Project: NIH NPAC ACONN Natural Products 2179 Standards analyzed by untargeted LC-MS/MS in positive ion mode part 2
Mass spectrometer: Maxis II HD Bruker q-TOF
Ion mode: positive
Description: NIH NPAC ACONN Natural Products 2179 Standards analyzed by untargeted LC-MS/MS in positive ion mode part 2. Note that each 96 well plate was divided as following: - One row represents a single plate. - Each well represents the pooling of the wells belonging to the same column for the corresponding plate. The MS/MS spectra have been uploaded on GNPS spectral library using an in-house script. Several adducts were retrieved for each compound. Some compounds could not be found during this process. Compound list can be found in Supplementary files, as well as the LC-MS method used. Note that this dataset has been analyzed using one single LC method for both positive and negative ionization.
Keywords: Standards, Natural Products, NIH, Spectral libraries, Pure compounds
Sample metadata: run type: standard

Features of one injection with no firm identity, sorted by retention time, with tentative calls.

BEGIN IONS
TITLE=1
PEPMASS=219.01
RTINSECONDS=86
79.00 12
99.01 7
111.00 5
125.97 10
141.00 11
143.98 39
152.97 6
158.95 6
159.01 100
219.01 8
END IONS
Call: Reads as inorganic or metal-containing ion. A better scan would help confirm this. (p = 0.71)

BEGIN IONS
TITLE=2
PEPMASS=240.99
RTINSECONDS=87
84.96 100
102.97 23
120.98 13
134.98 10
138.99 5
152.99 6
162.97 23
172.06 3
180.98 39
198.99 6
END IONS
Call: Reads as inorganic or metal-containing ion. (p = 0.80)

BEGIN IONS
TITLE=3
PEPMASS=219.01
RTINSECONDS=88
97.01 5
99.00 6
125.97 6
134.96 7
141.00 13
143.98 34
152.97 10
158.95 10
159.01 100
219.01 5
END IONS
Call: Reads as inorganic or metal-containing ion. A better scan would help confirm this. (p = 0.55)

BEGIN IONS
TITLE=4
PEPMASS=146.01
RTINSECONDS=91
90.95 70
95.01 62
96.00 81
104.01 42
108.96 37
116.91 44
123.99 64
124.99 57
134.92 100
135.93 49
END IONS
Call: Reads as inorganic or metal-containing ion. A better scan would help confirm this. (p = 0.74)

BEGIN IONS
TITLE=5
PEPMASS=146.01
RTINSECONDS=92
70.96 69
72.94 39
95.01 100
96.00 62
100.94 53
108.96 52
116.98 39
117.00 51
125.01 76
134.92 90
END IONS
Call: Reads as inorganic or metal-containing ion. A better scan would help confirm this. (p = 0.64)

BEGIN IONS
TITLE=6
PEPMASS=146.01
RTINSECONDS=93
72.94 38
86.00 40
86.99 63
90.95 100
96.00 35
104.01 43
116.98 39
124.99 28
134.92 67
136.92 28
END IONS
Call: Reads as inorganic or metal-containing ion. A better scan would help confirm this. (p = 0.67)

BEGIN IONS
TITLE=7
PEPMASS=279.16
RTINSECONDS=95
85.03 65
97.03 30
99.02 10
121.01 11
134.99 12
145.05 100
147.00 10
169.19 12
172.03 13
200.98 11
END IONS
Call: Tentative composition C11H23N2O6+. (p = 0.55)

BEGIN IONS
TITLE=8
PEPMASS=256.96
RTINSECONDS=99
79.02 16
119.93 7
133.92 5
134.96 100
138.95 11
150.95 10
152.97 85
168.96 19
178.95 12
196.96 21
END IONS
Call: Reads as inorganic or metal-containing ion. (p = 0.80)

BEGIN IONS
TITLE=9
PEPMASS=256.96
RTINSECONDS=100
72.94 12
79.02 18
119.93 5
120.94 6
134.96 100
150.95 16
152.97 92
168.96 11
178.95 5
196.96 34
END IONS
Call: Reads as inorganic or metal-containing ion. (p = 0.80)

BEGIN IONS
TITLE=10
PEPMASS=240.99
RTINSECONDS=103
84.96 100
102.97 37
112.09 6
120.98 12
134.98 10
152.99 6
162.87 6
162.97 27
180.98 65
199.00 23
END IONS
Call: Reads as inorganic or metal-containing ion. (p = 0.80)

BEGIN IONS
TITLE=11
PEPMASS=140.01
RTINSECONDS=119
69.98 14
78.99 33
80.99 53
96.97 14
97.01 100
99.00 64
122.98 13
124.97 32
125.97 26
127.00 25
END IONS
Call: Tentative composition C2H7NO4P+.

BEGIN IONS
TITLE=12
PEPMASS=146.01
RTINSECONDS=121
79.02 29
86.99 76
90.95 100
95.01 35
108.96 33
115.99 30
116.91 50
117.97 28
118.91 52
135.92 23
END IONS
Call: Reads as inorganic or metal-containing ion. A better scan would help confirm this. (p = 0.73)

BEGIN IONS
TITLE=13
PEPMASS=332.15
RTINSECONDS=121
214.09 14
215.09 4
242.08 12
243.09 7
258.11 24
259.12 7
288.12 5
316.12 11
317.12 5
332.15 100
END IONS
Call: Tentative composition C18H22NO5+. (p = 0.59)

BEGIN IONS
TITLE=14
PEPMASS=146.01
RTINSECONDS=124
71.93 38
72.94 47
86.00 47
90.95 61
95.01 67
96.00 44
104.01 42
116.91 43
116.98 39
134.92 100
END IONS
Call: Reads as inorganic or metal-containing ion. A better scan would help confirm this. (p = 0.78)

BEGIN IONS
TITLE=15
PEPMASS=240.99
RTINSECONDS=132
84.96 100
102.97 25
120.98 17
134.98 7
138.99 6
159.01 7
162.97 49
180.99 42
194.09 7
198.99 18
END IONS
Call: Reads as inorganic or metal-containing ion. (p = 0.80)

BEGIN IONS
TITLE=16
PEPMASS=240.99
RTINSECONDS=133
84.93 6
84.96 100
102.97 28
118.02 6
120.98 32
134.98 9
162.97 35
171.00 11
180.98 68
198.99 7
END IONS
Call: Reads as inorganic or metal-containing ion. (p = 0.80)

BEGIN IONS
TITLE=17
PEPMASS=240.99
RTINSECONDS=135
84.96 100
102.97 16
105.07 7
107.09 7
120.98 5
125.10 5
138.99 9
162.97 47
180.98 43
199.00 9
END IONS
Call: Reads as inorganic or metal-containing ion. (p = 0.80)

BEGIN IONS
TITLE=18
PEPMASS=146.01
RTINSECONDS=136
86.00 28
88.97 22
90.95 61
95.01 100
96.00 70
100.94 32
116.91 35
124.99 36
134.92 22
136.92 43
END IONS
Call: Reads as inorganic or metal-containing ion. A better scan would help confirm this. (p = 0.67)

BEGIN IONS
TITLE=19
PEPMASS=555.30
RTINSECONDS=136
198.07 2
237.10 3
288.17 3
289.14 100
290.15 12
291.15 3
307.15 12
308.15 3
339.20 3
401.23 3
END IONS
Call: Tentative composition C30H44NaO8+. (p = 0.67)

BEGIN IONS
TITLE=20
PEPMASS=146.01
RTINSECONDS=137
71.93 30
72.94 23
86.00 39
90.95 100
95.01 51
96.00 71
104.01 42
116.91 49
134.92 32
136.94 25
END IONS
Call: Reads as inorganic or metal-containing ion. A better scan would help confirm this. (p = 0.74)

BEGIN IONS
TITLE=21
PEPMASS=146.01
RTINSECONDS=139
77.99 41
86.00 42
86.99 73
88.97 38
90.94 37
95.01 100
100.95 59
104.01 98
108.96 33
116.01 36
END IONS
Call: Reads as inorganic or metal-containing ion. A better scan would help confirm this. (p = 0.69)

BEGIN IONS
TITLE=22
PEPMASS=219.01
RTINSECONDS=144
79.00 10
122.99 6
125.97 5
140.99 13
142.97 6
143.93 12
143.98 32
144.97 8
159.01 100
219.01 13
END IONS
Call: Reads as inorganic or metal-containing ion. A better scan would help confirm this. (p = 0.65)

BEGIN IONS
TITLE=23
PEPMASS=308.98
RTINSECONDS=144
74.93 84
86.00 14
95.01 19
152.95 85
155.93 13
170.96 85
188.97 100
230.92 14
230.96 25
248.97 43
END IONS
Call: Reads as inorganic or metal-containing ion. (p = 0.80)

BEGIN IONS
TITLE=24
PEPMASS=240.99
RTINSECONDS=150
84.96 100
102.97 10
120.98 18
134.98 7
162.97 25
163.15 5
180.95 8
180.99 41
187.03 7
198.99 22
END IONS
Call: Reads as inorganic or metal-containing ion. (p = 0.80)

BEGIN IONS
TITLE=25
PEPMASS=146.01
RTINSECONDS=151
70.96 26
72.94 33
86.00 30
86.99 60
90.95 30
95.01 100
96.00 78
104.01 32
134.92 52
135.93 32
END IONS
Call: Reads as inorganic or metal-containing ion. A better scan would help confirm this. (p = 0.67)

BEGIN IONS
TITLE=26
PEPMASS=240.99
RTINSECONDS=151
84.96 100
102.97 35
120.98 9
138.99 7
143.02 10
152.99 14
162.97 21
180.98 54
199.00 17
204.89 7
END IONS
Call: Reads as inorganic or metal-containing ion. A better scan would help confirm this. (p = 0.73)

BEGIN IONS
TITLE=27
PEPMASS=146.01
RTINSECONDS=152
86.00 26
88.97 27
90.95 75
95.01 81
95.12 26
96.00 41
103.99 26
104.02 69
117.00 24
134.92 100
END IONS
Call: Reads as inorganic or metal-containing ion. A better scan would help confirm this. (p = 0.68)

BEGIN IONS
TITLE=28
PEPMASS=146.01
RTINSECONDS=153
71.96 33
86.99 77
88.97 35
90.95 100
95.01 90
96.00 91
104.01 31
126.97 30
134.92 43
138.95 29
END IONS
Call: Reads as inorganic or metal-containing ion. A better scan would help confirm this. (p = 0.71)

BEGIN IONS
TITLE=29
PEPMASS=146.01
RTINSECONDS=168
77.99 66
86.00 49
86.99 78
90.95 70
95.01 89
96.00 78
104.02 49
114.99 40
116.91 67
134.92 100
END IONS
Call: Reads as inorganic or metal-containing ion. A better scan would help confirm this. (p = 0.70)

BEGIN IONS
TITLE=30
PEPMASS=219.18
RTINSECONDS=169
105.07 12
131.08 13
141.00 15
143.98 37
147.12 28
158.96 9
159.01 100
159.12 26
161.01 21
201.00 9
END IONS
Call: Tentative composition C15H23O+.

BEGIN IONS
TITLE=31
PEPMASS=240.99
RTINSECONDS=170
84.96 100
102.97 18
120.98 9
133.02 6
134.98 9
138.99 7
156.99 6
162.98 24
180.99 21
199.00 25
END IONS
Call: Reads as inorganic or metal-containing ion. A better scan would help confirm this. (p = 0.75)

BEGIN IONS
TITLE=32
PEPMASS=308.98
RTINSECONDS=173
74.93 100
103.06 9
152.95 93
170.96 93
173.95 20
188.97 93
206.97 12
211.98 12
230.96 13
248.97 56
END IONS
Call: Reads as inorganic or metal-containing ion. (p = 0.80)

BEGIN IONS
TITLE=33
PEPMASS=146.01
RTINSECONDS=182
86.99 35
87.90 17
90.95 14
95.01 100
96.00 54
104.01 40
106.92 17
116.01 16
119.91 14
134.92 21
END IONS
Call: Reads as inorganic or metal-containing ion. A better scan would help confirm this. (p = 0.71)

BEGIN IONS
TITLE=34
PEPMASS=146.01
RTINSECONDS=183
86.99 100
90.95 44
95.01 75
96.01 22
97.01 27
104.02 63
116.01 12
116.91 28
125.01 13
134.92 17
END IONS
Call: Reads as inorganic or metal-containing ion. A better scan would help confirm this. (p = 0.70)
